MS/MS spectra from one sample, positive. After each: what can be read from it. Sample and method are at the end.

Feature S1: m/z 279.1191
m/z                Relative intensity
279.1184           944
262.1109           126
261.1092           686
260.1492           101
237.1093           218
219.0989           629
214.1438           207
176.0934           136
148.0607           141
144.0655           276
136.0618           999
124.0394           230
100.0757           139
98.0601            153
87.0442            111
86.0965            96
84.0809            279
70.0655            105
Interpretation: Mass differences fit H2O to 261.1092, C2H2O to 237.1093, C2H4O2 to 219.0989. Small ions: 144.0655 C6H10NO3+, 87.0442 C4H7O2+, 86.0965 C5H12N+, 84.0809 C5H10N+, 70.0655 C4H8N+. It comes off at 25 s.

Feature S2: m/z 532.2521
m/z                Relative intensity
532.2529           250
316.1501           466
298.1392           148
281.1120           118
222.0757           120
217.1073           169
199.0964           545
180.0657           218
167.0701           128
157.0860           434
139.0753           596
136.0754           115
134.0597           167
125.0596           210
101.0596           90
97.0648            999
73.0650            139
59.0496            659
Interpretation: Small ions: 73.0650 C4H9O+, 59.0496 C3H7O+. Tentative formulas, best first: C28H38NO9+ (97% of fragment height). It comes off at 30 s.

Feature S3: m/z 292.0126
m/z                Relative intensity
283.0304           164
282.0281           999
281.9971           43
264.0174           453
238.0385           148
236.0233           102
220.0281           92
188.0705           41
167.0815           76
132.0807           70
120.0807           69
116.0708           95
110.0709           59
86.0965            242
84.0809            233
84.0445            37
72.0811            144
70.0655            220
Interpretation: Mass differences fit CO to 264.0174. Small ions: 86.0965 C5H12N+, 84.0809 C5H10N+, 72.0811 C4H10N+, 70.0655 C4H8N+. It comes off at 92 s.

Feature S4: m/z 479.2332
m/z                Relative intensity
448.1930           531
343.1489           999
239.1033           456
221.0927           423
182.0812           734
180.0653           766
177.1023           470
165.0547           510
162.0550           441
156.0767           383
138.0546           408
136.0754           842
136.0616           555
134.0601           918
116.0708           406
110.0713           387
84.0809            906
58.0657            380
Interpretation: Mass differences fit CH5N to 448.1930. Small ions: 116.0708 C5H10NO2+, 84.0809 C5H10N+, 58.0657 C3H8N+. It comes off at 21 s.

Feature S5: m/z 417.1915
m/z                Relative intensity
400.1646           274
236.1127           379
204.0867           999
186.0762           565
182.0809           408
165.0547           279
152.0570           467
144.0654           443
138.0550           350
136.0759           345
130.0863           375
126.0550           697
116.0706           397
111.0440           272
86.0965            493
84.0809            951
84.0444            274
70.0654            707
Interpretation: Mass differences fit NH3 to 400.1646. Small ions: 144.0654 C6H10NO3+, 116.0706 C5H10NO2+, 86.0965 C5H12N+, 84.0809 C5H10N+, 84.0444 C4H6NO+, 70.0654 C4H8N+. It comes off at 23 s.

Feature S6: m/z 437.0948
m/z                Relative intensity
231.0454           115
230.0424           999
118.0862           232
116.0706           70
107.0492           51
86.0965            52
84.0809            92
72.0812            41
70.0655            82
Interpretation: Best ion formula, uncertain: C20H18N2NaO8+. Another ion of the same compound would help confirm this. It comes off at 95 s.
Peak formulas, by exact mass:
230.0424 C10H9NNaO4+
116.0706 C5H10NO2+
107.0492 C7H7O+
84.0809 C5H10N+
72.0812 C4H10N+
70.0655 C4H8N+

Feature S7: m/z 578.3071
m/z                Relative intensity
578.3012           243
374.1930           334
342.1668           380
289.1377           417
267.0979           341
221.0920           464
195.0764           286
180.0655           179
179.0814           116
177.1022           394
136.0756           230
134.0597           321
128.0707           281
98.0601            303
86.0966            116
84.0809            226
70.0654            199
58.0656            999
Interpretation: Small ions: 86.0966 C5H12N+, 84.0809 C5H10N+, 70.0654 C4H8N+, 58.0656 C3H8N+. It comes off at 27 s.

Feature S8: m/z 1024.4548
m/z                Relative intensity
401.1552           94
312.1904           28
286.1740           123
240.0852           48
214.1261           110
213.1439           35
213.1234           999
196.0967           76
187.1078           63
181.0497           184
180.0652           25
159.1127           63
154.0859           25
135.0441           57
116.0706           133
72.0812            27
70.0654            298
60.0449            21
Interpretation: Small ions: 116.0706 C5H10NO2+, 70.0654 C4H8N+. It comes off at 110 s.

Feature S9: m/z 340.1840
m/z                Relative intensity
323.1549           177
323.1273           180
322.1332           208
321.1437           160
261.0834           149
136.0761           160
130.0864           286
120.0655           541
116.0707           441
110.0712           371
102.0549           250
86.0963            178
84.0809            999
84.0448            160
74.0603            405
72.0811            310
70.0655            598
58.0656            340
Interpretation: C14H27N3NaO5+; most likely C14H27N3O5 as [M+Na]+. No structure assigned. Another ion of the same compound would help confirm this. It comes off at 29 s.
Peak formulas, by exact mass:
136.0761 C8H10NO+
130.0864 C6H12NO2+
120.0655 C4H10NO3+
116.0707 C5H10NO2+
110.0712 C5H8N3+
102.0549 C4H8NO2+
86.0963 C5H12N+
84.0809 C5H10N+
84.0448 C4H6NO+
74.0603 C3H8NO+
72.0811 C4H10N+
70.0655 C4H8N+
58.0656 C3H8N+

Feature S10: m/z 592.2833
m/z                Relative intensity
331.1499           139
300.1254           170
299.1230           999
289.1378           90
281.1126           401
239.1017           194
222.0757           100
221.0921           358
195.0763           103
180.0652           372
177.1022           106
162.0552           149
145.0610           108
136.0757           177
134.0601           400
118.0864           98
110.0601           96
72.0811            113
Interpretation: Small ions: 118.0864 C5H12NO2+, 72.0811 C4H10N+. It comes off at 37 s.

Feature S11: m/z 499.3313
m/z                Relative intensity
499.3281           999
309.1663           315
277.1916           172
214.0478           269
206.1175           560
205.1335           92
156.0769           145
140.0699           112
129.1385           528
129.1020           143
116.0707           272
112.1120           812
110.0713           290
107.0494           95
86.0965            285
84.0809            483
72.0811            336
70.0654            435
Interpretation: Best ion formula, uncertain: C28H43N4O4+. It comes off at 118 s.
Candidates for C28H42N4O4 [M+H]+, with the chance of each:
0.11 O=C(CCc1ccccc1O)NCCCNCCCCNCCCNC(=O)CCc1ccccc1O
0.05 NCCCN(CCCCN(CCCN)C(=O)CCc1ccc(O)cc1)C(=O)CCc1ccc(O)cc1 (in silico)
0.03 NCCCNCCCCN(CCCNC(=O)CCc1ccc(O)cc1)C(=O)CCc1ccc(O)cc1 (in silico)
0.81 none of these
Peak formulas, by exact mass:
499.3281 C28H43N4O4+ precursor
309.1663 C15H23N3O4+•
277.1916 C16H25N2O2+
214.0478 C10H6N4O2+•
206.1175 C12H16NO2+
205.1335 C12H17N2O+
156.0769 C6H10N3O2+
140.0699 C7H10NO2+
129.1385 C7H17N2+
129.1020 C6H13N2O+
116.0707 C5H10NO2+
112.1120 C7H14N+
110.0713 C5H8N3+
107.0494 C7H7O+
86.0965 C5H12N+
84.0809 C5H10N+
72.0811 C4H10N+
70.0654 C4H8N+

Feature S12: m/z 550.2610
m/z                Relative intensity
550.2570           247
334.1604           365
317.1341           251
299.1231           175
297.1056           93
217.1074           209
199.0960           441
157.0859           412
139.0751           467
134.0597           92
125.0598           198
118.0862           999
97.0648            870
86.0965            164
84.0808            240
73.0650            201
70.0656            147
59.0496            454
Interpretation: Small ions: 118.0862 C5H12NO2+, 86.0965 C5H12N+, 84.0808 C5H10N+, 70.0656 C4H8N+, 59.0496 C3H7O+. It comes off at 27 s.

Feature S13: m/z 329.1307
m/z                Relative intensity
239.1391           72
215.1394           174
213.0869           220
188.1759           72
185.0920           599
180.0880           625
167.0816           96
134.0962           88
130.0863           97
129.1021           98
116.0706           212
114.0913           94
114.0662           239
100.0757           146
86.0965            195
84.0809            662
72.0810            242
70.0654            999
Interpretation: Small ions: 134.0962 C9H12N+, 116.0706 C5H10NO2+, 86.0965 C5H12N+, 84.0809 C5H10N+, 72.0810 C4H10N+, 70.0654 C4H8N+. It comes off at 39 s.

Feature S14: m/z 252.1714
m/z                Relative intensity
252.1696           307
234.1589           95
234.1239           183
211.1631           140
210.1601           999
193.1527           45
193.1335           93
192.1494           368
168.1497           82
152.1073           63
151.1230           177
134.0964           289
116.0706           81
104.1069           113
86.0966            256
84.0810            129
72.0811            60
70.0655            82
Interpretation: C13H22N3O2+; most likely C13H21N3O2 as [M+H]+. No structure assigned. A better scan would help confirm this. It comes off at 98 s.
Peak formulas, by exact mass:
252.1696 C13H22N3O2+ precursor
234.1589 C13H20N3O+ (loss of H2O)
210.1601 C11H20N3O+ (loss of C2H2O)
193.1335 C11H17N2O+ (loss of C2H5NO)
192.1494 C11H18N3+ (loss of C2H4O2)
168.1497 C9H18N3+ (loss of C4H4O2)
152.1073 C9H14NO+
151.1230 C9H15N2+
134.0964 C9H12N+
116.0706 C5H10NO2+
104.1069 C5H14NO+
86.0966 C5H12N+
84.0810 C5H10N+
72.0811 C4H10N+
70.0655 C4H8N+

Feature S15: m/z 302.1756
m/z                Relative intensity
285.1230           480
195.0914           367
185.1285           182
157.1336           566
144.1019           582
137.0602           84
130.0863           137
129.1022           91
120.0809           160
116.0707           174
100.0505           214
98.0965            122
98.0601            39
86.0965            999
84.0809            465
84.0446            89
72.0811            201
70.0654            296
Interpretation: Small ions: 120.0809 C8H10N+, 116.0707 C5H10NO2+, 98.0965 C6H12N+, 86.0965 C5H12N+, 84.0809 C5H10N+, 84.0446 C4H6NO+, 72.0811 C4H10N+, 70.0654 C4H8N+. It comes off at 101 s.

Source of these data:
Species: Mus musculus
Mass spectrometer: Q Exactive
Study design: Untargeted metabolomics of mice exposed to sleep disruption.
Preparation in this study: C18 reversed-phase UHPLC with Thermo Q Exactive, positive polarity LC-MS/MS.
This injection: strain: C57BL/6N; treatment: sleep disruption (group not specified); method: C18 reversed-phase UHPLC, positive mode, Q Exactive
Dataset: ONR MouseStudy
